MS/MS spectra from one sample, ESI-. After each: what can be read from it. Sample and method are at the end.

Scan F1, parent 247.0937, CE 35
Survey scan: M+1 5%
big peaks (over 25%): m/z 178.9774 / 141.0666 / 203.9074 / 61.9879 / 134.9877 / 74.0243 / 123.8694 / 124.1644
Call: Composition C9H15N2O6-; not identified further. A better scan would help confirm this. Much of the strong signal is not assigned to this ion. Observed at 1.4 min.

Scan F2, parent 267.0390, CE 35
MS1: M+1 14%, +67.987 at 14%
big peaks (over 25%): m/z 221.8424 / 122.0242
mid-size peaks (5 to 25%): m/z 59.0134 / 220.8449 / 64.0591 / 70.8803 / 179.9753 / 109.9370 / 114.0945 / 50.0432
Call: No confident formula. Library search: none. Observed at 1.5 min.

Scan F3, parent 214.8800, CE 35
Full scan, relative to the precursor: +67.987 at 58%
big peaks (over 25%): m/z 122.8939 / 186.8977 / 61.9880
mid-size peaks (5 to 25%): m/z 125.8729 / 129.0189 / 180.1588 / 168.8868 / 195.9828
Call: Likely inorganic or metal-containing ion. Observed at 1.5 min.

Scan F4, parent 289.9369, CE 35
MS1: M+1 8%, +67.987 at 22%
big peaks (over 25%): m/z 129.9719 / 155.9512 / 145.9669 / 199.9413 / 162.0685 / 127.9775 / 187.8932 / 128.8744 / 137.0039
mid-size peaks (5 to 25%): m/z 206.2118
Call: Likely inorganic or metal-containing ion. Observed at 1.7 min.

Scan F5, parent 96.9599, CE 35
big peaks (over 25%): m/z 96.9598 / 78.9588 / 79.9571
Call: Likely inorganic or metal-containing ion. A better scan would help confirm this. Observed at 2.2 min.

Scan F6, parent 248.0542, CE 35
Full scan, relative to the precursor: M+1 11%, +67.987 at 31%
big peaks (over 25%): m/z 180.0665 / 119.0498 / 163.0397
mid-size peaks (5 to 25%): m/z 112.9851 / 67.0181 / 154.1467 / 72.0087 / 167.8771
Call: [M-H+HCOONa]- of C9H11NO3; a weak lead is Tyrosine, NC(Cc1ccc(O)cc1)C(=O)O or something close to it. This ion alone may not settle the call. Observed at 2.4 min.
Annotated peaks: 67.0181 C4H3O-; 72.0087 C2H2NO2-; 112.9851 C2H2NaO4-; 119.0498 C8H7O-; 163.0397 C9H7O3- (CH4NNaO2 lost); 180.0665 C9H10NO3- (CHNaO2 lost)

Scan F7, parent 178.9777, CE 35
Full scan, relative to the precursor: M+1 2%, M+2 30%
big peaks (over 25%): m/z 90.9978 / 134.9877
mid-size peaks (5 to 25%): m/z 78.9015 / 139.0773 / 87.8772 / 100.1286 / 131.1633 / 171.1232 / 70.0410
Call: Mass differences fit CO2 to 134.9877. No confident formula. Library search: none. Observed at 2.6 min.

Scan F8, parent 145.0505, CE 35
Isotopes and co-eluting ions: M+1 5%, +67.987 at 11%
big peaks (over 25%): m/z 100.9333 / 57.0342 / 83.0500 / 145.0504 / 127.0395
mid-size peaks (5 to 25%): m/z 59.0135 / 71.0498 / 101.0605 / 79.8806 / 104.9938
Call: Composition C6H9O4-; not identified further. Observed at 3.4 min.
Annotated peaks: 57.0342 C3H5O- (C3H4O3 lost); 59.0135 C2H3O2- (C4H6O2 lost); 71.0498 C4H7O- (C2H2O3 lost); 83.0500 C5H7O- (CH2O3 lost); 101.0605 C5H9O2- (CO2 lost); 127.0395 C6H7O3- (H2O lost); 145.0504 C6H9O4- (precursor)

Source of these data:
Sample origin: Vibrio cholerae
MS platform: Thermo Fusion Orbitrap
Sample metadata: material: bacterial cells; method: rp neg; strain: N16961 background
Project: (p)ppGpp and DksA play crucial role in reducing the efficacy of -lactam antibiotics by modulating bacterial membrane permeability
